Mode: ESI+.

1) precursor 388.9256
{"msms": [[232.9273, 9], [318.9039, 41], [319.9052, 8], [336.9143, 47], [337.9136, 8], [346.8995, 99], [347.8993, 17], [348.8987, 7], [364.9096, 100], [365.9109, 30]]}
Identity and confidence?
Likely inorganic or metal-containing ion. (p = 0.80). It comes off at 5.2 min.

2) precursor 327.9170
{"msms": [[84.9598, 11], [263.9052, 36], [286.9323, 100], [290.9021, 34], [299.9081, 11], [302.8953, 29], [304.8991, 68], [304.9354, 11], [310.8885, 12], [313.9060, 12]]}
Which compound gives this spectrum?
Likely inorganic or metal-containing ion. (p = 0.80). It comes off at 2.6 min.

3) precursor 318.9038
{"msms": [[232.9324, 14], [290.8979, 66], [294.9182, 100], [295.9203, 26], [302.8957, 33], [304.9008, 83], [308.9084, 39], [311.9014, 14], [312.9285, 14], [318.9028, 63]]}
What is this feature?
Likely inorganic or metal-containing ion. (p = 0.80). It comes off at 3.1 min.

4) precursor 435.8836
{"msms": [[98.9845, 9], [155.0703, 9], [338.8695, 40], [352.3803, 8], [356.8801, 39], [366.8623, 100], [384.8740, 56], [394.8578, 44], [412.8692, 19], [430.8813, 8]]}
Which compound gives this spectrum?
Likely inorganic or metal-containing ion. (p = 0.80). It comes off at 6.0 min.

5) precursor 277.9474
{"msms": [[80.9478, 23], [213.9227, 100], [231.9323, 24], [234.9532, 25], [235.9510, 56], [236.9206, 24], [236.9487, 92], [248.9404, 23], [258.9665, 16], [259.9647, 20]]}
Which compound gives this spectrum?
Likely inorganic or metal-containing ion. (p = 0.65). It comes off at 4.7 min.

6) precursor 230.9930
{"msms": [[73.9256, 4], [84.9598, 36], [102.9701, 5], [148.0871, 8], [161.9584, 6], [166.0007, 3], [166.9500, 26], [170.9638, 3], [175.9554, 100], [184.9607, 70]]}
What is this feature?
Likely inorganic or metal-containing ion. (p = 0.80). It comes off at 7.8 min.

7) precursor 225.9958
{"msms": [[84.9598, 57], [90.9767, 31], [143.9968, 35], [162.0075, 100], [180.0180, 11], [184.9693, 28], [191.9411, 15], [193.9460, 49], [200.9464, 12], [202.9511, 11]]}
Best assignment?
Likely inorganic or metal-containing ion. (p = 0.80). It comes off at 5.5 min.

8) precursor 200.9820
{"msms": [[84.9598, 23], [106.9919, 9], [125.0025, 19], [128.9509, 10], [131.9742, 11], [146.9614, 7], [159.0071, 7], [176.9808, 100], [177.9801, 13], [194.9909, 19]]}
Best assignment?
Likely inorganic or metal-containing ion. (p = 0.65). It comes off at 3.9 min.

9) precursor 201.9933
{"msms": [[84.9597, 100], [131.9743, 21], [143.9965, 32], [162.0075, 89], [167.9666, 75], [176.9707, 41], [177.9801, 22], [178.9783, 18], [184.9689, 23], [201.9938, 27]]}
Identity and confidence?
Likely inorganic or metal-containing ion. (p = 0.65). It comes off at 3.8 min.

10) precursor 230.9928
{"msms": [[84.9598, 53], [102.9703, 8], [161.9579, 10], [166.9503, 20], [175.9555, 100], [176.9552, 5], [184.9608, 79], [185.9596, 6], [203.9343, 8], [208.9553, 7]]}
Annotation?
Likely inorganic or metal-containing ion. (p = 0.80). It comes off at 6.1 min.

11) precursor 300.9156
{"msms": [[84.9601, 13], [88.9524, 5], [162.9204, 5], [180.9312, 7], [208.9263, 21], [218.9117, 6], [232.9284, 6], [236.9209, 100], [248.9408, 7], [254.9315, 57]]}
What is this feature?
Likely inorganic or metal-containing ion. (p = 0.80). It comes off at 6.9 min.

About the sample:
Mass spectrometer: Q Exactive
Study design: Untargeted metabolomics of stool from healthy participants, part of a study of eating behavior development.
Method: C18 RP-UHPLC, Q Exactive, positive mode
Run type: blank
Title: SEED Group - Eating behavior development in infants
Accession: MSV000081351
